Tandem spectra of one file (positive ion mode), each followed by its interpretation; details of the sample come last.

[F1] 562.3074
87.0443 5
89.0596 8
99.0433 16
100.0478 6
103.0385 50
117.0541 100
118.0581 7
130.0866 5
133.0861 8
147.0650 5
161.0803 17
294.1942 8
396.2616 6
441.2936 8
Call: [M+NH4]+ of C23H44O14; best candidate, uncertain: COC(=O)COCCOCCOCCOCCOCCOCCOCCOCCOCCOCC(=O)O. Class: Carboxylic acids and derivatives. Estimated probability 0.59. Retention 274 s.
Candidates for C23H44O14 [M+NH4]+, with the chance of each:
COC(=O)COCCOCCOCCOCCOCCOCCOCCOCCOCCOCC(=O)O (0.59)
other (0.41)
Peaks:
87.0443 C4H7O2+
89.0596 C4H9O2+
99.0433 C5H7O2+
103.0385 C4H7O3+
117.0541 C5H9O3+
133.0861 C6H13O3+
147.0650 C6H11O4+
161.0803 C7H13O4+

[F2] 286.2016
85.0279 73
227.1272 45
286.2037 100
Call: Ion formula C15H28NO4+; adduct and structure open. Class: Fatty Acyls. This scan alone may not settle the call. Estimated probability 0.98. Retention 302 s.
Peaks:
85.0279 C4H5O2+
227.1272 C12H19O4+ loss of C3H9N
286.2037 C15H28NO4+ precursor

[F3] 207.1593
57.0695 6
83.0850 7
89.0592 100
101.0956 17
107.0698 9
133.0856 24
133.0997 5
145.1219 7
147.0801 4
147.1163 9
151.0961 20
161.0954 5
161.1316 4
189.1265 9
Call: [M+H]+ of C10H22O4; best candidate, uncertain: Triethylene glycol monobutyl ether, CCCCOCCOCCOCCO. Class: Organooxygen compounds. Estimated probability 0.64. Retention 286 s.
Candidates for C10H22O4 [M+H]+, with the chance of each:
Triethylene glycol monobutyl ether, CCCCOCCOCCOCCO (0.64)
other (0.36)
Peaks:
57.0695 C4H9+
83.0850 C6H11+
89.0592 C4H9O2+
101.0956 C6H13O+
107.0698 C4H11O3+
133.0856 C6H13O3+ loss of C4H10O
145.1219 C8H17O2+ loss of C2H6O2
151.0961 C6H15O4+ loss of C4H8

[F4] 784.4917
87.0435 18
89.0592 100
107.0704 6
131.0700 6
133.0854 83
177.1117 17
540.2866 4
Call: [M+NH4]+ of C34H70O18, probably HO-PEG17-OH, OCCOCCOCCOCCOCCOCCOCCOCCOCCOCCOCCOCCOCCOCCOCCOCCOCCO. Class: Organooxygen compounds. Estimated probability 0.87. Retention 278 s.
Candidates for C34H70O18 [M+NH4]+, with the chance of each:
HO-PEG17-OH, OCCOCCOCCOCCOCCOCCOCCOCCOCCOCCOCCOCCOCCOCCOCCOCCOCCO (0.87)
other (0.13)
Peaks:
87.0435 C4H7O2+
89.0592 C4H9O2+ from *CCOCCO
107.0704 C4H11O3+ from *OCCOCCO
131.0700 C6H11O3+
133.0854 C6H13O3+ from *CCOCCOCCO
177.1117 C8H17O4+ from *CCOCCOCCOCCO

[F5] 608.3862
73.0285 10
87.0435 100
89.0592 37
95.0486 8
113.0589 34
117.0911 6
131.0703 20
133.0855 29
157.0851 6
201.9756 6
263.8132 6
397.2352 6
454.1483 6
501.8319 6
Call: [M+NH4]+ of C26H54O14, probably HO-PEG13-OH, OCCOCCOCCOCCOCCOCCOCCOCCOCCOCCOCCOCCOCCO. Class: Organooxygen compounds. Estimated probability 0.76. Retention 286 s.
Candidates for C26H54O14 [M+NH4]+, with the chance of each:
HO-PEG13-OH, OCCOCCOCCOCCOCCOCCOCCOCCOCCOCCOCCOCCOCCO (0.76)
other (0.24)
Peaks:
73.0285 C3H5O2+
87.0435 C4H7O2+
89.0592 C4H9O2+ from *CCOCCO
95.0486 C6H7O+
113.0589 C6H9O2+
117.0911 C6H13O2+
131.0703 C6H11O3+
133.0855 C6H13O3+ from *CCOCCOCCO
157.0851 C8H13O3+

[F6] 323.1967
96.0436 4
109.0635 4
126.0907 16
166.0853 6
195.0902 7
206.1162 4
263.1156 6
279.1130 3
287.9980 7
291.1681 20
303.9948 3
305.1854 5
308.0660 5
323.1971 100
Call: Ion C17H27N2O4+, likely [M+H]+ of C17H26N2O4; structure open. Retention 329 s.

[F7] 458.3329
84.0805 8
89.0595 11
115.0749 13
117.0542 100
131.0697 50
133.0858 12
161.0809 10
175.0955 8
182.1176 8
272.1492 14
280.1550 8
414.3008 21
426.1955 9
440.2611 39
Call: Tentative composition C21H48NO9+. Another ion of the same compound would help confirm this. Estimated probability 0.84. Retention 318 s.
Peaks:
89.0595 C4H9O2+
115.0749 C6H11O2+
117.0542 C5H9O3+
131.0697 C6H11O3+
133.0858 C6H13O3+
161.0809 C7H13O4+
175.0955 C8H15O4+
182.1176 C10H16NO2+

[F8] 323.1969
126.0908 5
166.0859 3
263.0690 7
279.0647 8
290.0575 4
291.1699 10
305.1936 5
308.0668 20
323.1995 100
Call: Ion formula C17H27N2O4+; adduct and structure open. This scan alone may not settle the call. Retention 307 s.

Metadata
Source given for the study: environmental samples
Instrument: LTQ Orbitrap Elite
Run details: extract: PPL solid-phase extraction; setting: river water (Tijuana River); method: LC-MS/MS positive mode, LTQ Orbitrap Elite; latitude and longitude as deposited: 32.55 N, 117.08 W; material: seawater or river water; site: Tijuana River
Data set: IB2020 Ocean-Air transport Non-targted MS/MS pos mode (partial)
